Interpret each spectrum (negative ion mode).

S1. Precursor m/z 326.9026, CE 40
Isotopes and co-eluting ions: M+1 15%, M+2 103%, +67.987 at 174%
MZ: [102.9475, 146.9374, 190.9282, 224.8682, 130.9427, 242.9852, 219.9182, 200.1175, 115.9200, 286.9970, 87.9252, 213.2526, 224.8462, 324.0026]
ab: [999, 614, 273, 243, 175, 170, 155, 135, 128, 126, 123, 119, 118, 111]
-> Reads as inorganic or metal-containing ion. Confidence 0.80. tR 11.2 min.

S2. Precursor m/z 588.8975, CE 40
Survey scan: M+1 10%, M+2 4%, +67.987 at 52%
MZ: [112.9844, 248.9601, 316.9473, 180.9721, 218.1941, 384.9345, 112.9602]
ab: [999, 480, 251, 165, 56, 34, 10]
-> Reads as inorganic or metal-containing ion. Confidence 0.80. tR 11.2 min.

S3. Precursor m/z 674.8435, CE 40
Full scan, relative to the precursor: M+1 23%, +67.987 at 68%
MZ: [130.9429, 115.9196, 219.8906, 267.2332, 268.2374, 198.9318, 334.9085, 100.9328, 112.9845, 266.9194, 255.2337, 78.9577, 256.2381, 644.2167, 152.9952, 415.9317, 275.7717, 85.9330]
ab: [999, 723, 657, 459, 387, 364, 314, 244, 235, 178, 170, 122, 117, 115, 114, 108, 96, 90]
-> Reads as inorganic or metal-containing ion. Confidence 0.80. tR 11.2 min.

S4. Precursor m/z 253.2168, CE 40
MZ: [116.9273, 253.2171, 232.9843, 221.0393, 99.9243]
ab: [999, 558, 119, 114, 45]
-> Tentative composition C16H29O2-. A better scan would help confirm this. Some main peaks are unassigned, so the spectrum may be mixed. The spectrum may be mixed. tR 11.2 min.

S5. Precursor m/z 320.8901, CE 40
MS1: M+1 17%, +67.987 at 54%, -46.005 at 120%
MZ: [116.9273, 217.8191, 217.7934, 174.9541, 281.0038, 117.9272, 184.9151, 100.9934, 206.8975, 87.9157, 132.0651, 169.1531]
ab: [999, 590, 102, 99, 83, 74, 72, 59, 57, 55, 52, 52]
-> Reads as inorganic or metal-containing ion. Confidence 0.65. tR 11.2 min.

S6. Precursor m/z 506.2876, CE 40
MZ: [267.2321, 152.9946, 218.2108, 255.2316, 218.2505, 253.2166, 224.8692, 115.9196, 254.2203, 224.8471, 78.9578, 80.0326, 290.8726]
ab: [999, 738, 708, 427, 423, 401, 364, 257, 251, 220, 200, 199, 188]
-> Ion C24H45NO8P-, likely [M-H]- of C24H46NO8P; structure open. Class: Glycerophospholipids. A better scan would help confirm this. Confidence 0.78. tR 11.3 min.
Ranked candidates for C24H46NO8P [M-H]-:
9% CCCCCCCC=CCCCCCCCC(=O)OCC(O)COP(=O)(O)OCCNC(C)=O
3% CCCCCCCC=CCCCCCCCC(=O)NCCOP(=O)(O)OCC(O)COC(C)=O
88% other
Peak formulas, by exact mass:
m/z 267.2321 C17H31O2-
m/z 255.2316 C16H31O2-
m/z 253.2166 C16H29O2-
m/z 218.2108 C12H28NO2-
m/z 152.9946 C3H6O5P-
m/z 78.9578 O3P-

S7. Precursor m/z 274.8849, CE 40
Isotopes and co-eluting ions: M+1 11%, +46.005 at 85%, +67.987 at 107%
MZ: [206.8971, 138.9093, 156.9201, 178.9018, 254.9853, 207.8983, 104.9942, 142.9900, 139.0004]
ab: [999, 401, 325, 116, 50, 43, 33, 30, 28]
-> Reads as inorganic or metal-containing ion. Confidence 0.80. tR 11.2 min.

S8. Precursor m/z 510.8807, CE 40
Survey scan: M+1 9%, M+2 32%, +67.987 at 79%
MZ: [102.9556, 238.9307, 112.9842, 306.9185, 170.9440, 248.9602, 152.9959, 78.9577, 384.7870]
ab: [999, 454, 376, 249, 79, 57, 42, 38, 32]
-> Reads as inorganic or metal-containing ion. Confidence 0.80. tR 11.2 min.

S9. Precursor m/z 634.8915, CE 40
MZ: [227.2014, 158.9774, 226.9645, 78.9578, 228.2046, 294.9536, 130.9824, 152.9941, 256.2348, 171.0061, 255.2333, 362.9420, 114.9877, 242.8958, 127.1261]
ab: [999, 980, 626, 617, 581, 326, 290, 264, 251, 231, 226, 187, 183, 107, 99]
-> Reads as inorganic or metal-containing ion. A better scan would help confirm this. Confidence 0.78. The spectrum may be mixed. tR 11.3 min.

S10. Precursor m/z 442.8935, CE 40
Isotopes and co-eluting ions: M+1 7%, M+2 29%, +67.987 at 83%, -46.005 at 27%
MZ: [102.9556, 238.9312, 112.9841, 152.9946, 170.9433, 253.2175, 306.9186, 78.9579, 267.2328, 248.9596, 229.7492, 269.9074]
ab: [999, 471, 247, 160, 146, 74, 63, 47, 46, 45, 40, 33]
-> Reads as inorganic or metal-containing ion. Confidence 0.80. tR 11.2 min.

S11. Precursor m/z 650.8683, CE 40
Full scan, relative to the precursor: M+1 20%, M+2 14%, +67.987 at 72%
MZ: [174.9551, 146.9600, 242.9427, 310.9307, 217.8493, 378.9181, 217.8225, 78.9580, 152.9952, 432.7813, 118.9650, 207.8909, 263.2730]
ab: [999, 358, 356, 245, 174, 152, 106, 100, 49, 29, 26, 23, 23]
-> Reads as inorganic or metal-containing ion. Confidence 0.80. tR 11.2 min.

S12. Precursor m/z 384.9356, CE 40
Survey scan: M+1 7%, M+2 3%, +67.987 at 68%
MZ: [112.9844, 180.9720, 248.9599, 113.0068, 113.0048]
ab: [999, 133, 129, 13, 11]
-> Reads as salt cluster ion (C6O6F9Na2-). Confidence 0.96. tR 11.2 min.

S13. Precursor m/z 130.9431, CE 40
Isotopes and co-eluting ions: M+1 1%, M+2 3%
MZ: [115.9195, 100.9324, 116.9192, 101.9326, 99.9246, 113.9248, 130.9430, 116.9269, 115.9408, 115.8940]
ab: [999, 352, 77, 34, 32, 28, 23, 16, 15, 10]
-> Reads as inorganic or metal-containing ion. Confidence 0.80. tR 11.2 min.

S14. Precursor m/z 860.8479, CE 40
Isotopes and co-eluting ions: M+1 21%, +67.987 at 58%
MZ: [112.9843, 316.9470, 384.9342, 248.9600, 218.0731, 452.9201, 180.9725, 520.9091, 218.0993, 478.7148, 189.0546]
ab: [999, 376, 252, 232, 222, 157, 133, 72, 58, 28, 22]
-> Reads as salt cluster ion (C13H9O22F6Na10-). Confidence 0.63. tR 11.2 min.

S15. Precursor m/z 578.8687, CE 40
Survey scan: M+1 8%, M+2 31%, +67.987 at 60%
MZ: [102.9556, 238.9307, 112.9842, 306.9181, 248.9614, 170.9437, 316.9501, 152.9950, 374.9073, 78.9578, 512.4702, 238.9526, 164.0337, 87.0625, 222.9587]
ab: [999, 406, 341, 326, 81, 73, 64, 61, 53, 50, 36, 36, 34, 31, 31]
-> Reads as inorganic or metal-containing ion. Confidence 0.80. tR 11.2 min.

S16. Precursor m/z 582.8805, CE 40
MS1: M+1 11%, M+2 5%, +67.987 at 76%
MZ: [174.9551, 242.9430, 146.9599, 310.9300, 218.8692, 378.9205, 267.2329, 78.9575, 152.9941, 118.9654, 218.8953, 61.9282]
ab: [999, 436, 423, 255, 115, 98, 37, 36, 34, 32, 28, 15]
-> Reads as inorganic or metal-containing ion. Confidence 0.80. tR 11.2 min.

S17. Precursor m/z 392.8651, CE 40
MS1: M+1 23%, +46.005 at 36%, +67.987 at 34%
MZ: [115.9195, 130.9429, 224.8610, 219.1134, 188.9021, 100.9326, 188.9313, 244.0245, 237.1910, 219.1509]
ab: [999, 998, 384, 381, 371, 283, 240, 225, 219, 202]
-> Reads as inorganic or metal-containing ion. Confidence 0.65. tR 11.2 min.

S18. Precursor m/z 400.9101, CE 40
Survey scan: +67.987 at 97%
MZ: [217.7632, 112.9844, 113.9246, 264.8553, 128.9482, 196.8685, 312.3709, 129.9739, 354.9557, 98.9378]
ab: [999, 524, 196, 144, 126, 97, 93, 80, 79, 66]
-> Reads as inorganic or metal-containing ion. Confidence 0.80. tR 11.2 min.

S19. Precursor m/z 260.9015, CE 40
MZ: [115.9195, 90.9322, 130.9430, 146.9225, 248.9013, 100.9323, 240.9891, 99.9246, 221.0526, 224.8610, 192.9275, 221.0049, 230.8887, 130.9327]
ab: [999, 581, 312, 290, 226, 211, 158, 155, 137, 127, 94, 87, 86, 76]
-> Reads as inorganic or metal-containing ion. Confidence 0.80. The spectrum may be mixed. tR 11.2 min.

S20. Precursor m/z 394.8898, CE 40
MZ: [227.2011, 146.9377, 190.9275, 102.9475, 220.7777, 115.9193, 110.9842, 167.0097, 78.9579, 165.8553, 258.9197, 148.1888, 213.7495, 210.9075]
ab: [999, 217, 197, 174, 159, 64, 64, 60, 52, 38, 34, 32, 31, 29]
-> Reads as inorganic or metal-containing ion. A better scan would help confirm this. Confidence 0.78. The spectrum may be mixed. tR 11.2 min.

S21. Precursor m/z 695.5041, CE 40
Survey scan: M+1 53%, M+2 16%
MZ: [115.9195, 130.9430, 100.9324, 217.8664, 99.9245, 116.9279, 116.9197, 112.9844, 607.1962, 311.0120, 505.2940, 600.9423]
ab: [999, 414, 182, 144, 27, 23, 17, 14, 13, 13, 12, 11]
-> Reads as inorganic or metal-containing ion. Confidence 0.80. tR 11.2 min.

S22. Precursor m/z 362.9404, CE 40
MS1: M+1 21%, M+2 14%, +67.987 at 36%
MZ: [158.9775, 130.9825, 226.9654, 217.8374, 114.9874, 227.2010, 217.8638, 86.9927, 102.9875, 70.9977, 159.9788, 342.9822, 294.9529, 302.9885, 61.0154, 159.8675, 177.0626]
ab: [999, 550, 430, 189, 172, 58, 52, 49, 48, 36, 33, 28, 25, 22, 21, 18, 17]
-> Reads as inorganic or metal-containing ion. Confidence 0.80. tR 11.2 min.

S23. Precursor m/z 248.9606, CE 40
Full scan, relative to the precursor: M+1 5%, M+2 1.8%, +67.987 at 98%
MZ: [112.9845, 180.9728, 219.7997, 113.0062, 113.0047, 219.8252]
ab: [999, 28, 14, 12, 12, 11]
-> Reads as salt cluster ion (C4O4F6Na-). Confidence 0.97. tR 11.3 min.

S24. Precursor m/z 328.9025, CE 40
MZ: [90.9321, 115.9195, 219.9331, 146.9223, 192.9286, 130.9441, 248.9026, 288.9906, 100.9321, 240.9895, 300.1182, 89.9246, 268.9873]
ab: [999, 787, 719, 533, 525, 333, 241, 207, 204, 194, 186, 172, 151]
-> Reads as inorganic or metal-containing ion. Confidence 0.80. The spectrum may be mixed. tR 11.2 min.

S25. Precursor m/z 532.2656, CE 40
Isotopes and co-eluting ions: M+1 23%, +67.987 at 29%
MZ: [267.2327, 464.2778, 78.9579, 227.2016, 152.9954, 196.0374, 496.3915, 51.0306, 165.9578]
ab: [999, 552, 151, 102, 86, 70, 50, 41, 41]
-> Tentatively the lipid LPE 17:1 (C22H44NO7P, [M-H+HCOONa]-). Another ion of the same compound would help confirm this. Confidence 0.66. tR 11.2 min.
Peak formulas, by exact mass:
m/z 267.2327 C17H31O2-
m/z 227.2016 C14H27O2-
m/z 78.9579 O3P-

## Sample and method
Species: Edwardsiella tarda
Acquired on: Agilent 6470A
Sample metadata: time: 5 h; material: Bacterial cells; medium: M9 minimal medium; strain: ATCC 15947; treatment: exogenous L-arginine; sample source: Wild-type
Project: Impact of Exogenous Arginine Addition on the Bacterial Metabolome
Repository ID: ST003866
